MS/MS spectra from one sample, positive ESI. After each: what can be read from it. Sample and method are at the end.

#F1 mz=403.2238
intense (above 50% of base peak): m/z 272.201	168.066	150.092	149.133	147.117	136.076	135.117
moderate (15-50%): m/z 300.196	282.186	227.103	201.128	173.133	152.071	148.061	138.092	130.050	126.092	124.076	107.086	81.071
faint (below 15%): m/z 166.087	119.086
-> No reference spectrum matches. Formula: undetermined. Low-mass fragments fit 173.133 C13H17+, 147.117 C11H15+, 130.050 C5H8NO3+, 126.092 C7H12NO+, 124.076 C7H10NO+, 119.086 C9H11+, 107.086 C8H11+, 81.071 C6H9+. Observed at 2358 s.

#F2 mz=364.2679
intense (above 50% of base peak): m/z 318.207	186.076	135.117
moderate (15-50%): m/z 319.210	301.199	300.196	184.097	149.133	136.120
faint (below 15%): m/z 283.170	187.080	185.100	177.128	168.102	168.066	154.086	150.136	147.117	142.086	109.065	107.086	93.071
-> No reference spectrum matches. Formula: undetermined. Low-mass fragments fit 147.117 C11H15+, 109.065 C7H9O+, 107.086 C8H11+, 93.071 C7H9+. Observed at 2355 s.

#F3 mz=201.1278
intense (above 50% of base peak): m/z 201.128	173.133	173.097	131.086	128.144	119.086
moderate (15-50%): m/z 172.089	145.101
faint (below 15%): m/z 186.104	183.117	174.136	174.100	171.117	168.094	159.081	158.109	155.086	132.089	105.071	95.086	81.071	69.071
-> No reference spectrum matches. Formula: undetermined. Low-mass fragments fit 173.133 C13H17+, 155.086 C12H11+, 145.101 C11H13+, 131.086 C10H11+, 128.144 C8H18N+, 119.086 C9H11+. Observed at 2358 s.

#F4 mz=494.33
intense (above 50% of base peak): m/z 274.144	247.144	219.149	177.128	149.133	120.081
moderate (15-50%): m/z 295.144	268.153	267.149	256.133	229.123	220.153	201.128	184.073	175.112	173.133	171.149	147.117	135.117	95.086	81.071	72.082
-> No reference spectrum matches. Formula: undetermined. Low-mass fragments fit 173.133 C13H17+, 147.117 C11H15+, 120.081 C8H10N+, 95.086 C7H11+, 81.071 C6H9+, 72.082 C4H10N+. Observed at 2356 s.

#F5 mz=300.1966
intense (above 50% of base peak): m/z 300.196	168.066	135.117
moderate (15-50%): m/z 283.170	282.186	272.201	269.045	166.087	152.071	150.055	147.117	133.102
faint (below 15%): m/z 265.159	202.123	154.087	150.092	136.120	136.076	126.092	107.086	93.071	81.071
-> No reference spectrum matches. Formula: undetermined. Low-mass fragments fit 147.117 C11H15+, 136.076 C8H10NO+, 133.102 C10H13+, 126.092 C7H12NO+, 107.086 C8H11+, 93.071 C7H9+, 81.071 C6H9+. Observed at 2358 s.

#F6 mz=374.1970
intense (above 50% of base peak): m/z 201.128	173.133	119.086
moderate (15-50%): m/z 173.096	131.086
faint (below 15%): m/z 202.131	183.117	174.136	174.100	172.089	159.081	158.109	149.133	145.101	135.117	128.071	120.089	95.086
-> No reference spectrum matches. Formula: undetermined. Low-mass fragments fit 173.133 C13H17+, 145.101 C11H13+, 131.086 C10H11+, 128.071 C6H10NO2+, 119.086 C9H11+. Observed at 2357 s.

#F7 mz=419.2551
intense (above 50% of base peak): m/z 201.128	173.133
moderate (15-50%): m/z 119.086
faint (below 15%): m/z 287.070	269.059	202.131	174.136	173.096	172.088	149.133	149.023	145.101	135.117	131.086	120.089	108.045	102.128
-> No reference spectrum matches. Formula: undetermined. Low-mass fragments fit 173.133 C13H17+, 131.086 C10H11+, 119.086 C9H11+. Observed at 2353 s.

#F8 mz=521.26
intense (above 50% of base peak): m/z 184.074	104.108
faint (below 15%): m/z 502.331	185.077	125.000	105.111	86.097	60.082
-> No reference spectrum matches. Formula: undetermined. Low-mass fragments fit 104.108 C5H14NO+, 86.097 C5H12N+. Observed at 2356 s.

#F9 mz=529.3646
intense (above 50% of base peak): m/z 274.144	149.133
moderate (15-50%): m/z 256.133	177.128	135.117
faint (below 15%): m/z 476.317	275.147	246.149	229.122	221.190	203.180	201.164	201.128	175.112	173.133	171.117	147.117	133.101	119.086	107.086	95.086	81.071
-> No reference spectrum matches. Formula: undetermined. Low-mass fragments fit 173.133 C13H17+, 171.117 C13H15+, 147.117 C11H15+, 133.101 C10H13+, 119.086 C9H11+, 107.086 C8H11+, 95.086 C7H11+, 81.071 C6H9+. Observed at 2355 s.

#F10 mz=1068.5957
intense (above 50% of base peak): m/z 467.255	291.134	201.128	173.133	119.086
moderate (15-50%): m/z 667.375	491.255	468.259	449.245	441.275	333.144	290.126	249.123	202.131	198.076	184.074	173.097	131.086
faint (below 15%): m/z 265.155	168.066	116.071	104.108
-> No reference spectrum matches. Formula: undetermined. Low-mass fragments fit 173.133 C13H17+, 131.086 C10H11+, 119.086 C9H11+, 116.071 C5H10NO2+, 104.108 C5H14NO+. Observed at 2354 s.

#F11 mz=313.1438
intense (above 50% of base peak): m/z 91.055
moderate (15-50%): m/z 149.024
faint (below 15%): m/z 201.128	173.133	173.096	150.027	133.101	131.086	119.086	92.058
-> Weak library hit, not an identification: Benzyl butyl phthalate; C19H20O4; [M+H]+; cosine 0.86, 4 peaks. Formula: undetermined. Low-mass fragments fit 173.133 C13H17+, 119.086 C9H11+, 91.055 C7H7+. Observed at 2357 s.

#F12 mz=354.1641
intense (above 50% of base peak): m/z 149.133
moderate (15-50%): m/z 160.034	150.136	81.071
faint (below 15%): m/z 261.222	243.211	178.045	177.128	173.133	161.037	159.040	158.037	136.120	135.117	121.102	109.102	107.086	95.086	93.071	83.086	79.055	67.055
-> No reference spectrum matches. Formula: undetermined. Low-mass fragments fit 173.133 C13H17+, 121.102 C9H13+, 107.086 C8H11+, 95.086 C7H11+, 93.071 C7H9+, 81.071 C6H9+, 79.055 C6H7+, 67.055 C5H7+. Observed at 2360 s.

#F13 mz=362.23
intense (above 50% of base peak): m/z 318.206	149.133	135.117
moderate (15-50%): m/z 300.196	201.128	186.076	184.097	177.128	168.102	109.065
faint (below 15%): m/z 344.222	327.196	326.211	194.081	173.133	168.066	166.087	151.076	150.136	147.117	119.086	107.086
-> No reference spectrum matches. Formula: undetermined. Low-mass fragments fit 147.117 C11H15+, 119.086 C9H11+, 109.065 C7H9O+, 107.086 C8H11+. Observed at 2353 s.

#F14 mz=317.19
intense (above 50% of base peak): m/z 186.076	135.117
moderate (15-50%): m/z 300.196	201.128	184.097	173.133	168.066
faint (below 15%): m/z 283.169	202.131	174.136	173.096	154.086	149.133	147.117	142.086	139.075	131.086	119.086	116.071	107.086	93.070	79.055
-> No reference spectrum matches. Formula: undetermined. Low-mass fragments fit 173.133 C13H17+, 147.117 C11H15+, 119.086 C9H11+, 116.071 C5H10NO2+, 107.086 C8H11+, 93.070 C7H9+. Observed at 2355 s.

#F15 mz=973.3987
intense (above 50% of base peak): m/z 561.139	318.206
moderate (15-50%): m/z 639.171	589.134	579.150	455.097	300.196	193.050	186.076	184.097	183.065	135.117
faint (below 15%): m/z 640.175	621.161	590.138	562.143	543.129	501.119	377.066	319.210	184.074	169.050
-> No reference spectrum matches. Formula: undetermined. Observed at 2359 s.

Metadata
Organism: Aspergillus aculeatus
Mass spectrometer: Q Exactive
Project: FAC-MS A terreus
